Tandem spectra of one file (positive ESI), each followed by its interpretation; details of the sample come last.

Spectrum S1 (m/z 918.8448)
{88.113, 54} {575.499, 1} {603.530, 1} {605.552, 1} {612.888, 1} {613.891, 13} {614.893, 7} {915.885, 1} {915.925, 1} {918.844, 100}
Best ion formula, uncertain: C58H112NO6+. This scan alone may not settle the call. Observed at 620 s.

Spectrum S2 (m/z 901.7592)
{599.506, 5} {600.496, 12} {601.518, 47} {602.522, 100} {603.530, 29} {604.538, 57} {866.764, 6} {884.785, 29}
Composition C55H106KO6+; not identified further. This ion alone may not settle the call. Observed at 661 s.

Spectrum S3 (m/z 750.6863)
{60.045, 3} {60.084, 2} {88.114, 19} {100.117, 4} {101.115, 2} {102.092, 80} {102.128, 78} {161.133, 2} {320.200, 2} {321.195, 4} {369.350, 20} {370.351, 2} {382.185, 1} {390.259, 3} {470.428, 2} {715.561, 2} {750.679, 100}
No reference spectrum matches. Formula: undetermined. Small ions: 102.128 C6H16N+, 102.092 C5H12NO+. Observed at 640 s.

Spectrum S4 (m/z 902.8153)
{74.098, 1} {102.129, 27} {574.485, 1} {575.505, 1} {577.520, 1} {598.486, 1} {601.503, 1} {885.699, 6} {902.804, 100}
Composition C57H108NO6+; not identified further. This scan alone may not settle the call. Observed at 594 s.

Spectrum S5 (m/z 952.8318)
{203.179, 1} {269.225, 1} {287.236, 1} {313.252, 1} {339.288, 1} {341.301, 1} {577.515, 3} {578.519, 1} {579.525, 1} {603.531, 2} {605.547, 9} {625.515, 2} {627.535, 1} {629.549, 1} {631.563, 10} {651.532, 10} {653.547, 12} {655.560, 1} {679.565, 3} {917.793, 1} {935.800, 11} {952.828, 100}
Composition C61H110NO6+; not identified further. Observed at 635 s.

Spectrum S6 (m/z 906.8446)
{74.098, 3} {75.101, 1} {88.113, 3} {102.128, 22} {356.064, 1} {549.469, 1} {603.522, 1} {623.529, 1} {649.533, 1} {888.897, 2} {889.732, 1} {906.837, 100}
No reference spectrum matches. Formula: undetermined. Small ions: 102.128 C6H16N+, 88.113 C5H14N+. Observed at 620 s.

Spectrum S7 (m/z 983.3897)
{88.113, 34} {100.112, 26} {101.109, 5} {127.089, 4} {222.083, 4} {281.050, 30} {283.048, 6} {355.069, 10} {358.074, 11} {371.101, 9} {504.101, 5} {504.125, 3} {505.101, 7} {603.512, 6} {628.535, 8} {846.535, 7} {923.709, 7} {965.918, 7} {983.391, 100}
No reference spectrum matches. Formula: undetermined. Small ions: 100.112 C6H14N+, 88.113 C5H14N+. Observed at 627 s.

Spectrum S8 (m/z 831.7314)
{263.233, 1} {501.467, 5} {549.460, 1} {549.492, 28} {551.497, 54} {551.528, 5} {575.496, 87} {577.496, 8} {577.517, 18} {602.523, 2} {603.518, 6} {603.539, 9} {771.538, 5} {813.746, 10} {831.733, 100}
Best ion formula, uncertain: C53H97O6+. The selected precursor is its M+2 isotope peak. Observed at 621 s.

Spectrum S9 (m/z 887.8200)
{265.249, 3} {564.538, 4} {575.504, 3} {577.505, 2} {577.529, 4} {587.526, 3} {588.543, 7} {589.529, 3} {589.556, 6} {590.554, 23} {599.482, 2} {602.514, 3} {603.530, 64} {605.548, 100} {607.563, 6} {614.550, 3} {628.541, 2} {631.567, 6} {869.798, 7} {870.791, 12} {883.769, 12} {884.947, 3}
Best ion formula, uncertain: C57H108NO5+. The selected precursor is its M+1 isotope peak. Observed at 647 s.

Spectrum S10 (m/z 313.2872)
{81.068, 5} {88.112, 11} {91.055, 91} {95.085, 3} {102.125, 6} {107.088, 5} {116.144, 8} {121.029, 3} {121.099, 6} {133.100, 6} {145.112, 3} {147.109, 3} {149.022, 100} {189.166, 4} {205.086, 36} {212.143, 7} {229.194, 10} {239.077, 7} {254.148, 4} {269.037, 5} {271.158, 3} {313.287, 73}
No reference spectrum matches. Formula: undetermined. Small ions: 116.144 C7H18N+, 91.055 C7H7+, 88.112 C5H14N+. Commonly read as 91.055 (benzyl or tropylium), though other structures fit. Observed at 641 s.

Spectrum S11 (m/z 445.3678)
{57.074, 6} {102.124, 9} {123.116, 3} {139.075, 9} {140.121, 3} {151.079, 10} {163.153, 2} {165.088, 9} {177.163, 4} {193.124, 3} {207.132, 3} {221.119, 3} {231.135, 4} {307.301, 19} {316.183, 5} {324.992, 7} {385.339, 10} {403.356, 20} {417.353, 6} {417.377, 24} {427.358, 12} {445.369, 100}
Best ion formula, uncertain: C29H49O3+. Observed at 649 s.

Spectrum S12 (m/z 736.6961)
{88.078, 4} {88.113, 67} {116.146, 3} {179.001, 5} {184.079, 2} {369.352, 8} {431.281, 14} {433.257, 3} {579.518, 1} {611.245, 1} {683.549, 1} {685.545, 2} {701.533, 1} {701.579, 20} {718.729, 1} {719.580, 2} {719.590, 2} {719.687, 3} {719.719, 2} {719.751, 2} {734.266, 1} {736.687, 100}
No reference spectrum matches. Tentative formulas, best first: C50H90NO2+, score 0.09. Small ions: 88.113 C5H14N+. Observed at 642 s.

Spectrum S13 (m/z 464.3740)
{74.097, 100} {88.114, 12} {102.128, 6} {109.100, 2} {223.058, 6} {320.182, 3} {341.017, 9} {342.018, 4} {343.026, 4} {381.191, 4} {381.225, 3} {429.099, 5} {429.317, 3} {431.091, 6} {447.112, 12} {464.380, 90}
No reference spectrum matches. Tentative formulas, best first: C28H50NO4+, score 0.17. Small ions: 102.128 C6H16N+, 74.097 C4H12N+. Observed at 660 s.

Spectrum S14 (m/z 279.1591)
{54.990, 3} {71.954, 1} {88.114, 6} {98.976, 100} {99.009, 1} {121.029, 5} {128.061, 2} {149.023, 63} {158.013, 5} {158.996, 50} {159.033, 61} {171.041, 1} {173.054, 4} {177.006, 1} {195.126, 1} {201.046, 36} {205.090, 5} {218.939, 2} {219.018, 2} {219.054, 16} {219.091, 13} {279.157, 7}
Reads as calcium adduct ion (CaC10H27N2O4+). Observed at 664 s.

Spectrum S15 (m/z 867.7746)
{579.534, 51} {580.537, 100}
Composition C55H104NaO5+; not identified further. This ion alone may not settle the call. Observed at 655 s.

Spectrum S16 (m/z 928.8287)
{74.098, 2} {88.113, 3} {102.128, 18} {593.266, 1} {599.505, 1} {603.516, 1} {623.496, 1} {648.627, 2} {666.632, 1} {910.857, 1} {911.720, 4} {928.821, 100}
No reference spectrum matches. Formula: undetermined. Small ions: 102.128 C6H16N+, 88.113 C5H14N+. Observed at 599 s.

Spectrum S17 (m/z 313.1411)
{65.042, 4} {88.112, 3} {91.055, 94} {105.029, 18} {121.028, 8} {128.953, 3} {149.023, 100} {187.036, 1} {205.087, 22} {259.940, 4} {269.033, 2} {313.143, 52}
Fragments: 205.087 C12H13O3+, 149.023 C8H5O3+, 91.055 C7H7+. Likely Benzyl butyl phthalate, CCCCOC(=O)c1ccccc1C(=O)OCc1ccccc1 or a close isomer (C19H20O4, [M+H]+). Likely class: Benzene and substituted derivatives. Observed at 672 s.
Structure candidates for C19H20O4 [M+H]+, most likely first: Benzyl butyl phthalate, CCCCOC(=O)c1ccccc1C(=O)OCc1ccccc1, p=45%; something else, p=55%

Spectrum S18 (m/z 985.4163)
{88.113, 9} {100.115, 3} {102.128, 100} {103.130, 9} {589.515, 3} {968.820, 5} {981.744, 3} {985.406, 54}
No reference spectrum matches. Formula: undetermined. Small ions: 102.128 C6H16N+, 88.113 C5H14N+. Observed at 628 s.

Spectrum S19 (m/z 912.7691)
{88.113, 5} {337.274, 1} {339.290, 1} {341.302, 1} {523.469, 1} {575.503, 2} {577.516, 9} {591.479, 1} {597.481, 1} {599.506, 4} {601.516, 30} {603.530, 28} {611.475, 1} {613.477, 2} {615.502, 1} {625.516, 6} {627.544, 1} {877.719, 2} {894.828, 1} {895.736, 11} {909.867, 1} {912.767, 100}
Best ion formula, uncertain: C57H102NO7+. Observed at 589 s.

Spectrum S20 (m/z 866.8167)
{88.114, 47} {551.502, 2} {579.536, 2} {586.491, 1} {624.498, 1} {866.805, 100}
Best ion formula, uncertain: C54H108NO6+. Observed at 616 s.

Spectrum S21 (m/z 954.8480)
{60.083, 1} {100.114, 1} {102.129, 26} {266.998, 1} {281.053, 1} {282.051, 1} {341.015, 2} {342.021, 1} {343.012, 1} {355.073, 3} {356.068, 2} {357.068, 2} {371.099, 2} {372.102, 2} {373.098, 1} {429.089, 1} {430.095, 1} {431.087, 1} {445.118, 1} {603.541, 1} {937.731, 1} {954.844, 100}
Best ion formula, uncertain: C61H112NO6+. This scan alone may not settle the call. Observed at 602 s.

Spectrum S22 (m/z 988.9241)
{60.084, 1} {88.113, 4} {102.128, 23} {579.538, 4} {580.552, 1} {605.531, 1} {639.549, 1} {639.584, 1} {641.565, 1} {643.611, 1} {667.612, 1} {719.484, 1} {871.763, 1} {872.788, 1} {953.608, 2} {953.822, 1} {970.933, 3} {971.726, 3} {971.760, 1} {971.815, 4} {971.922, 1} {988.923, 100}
Best ion formula, uncertain: C63H122NO6+. This scan alone may not settle the call. Observed at 651 s.

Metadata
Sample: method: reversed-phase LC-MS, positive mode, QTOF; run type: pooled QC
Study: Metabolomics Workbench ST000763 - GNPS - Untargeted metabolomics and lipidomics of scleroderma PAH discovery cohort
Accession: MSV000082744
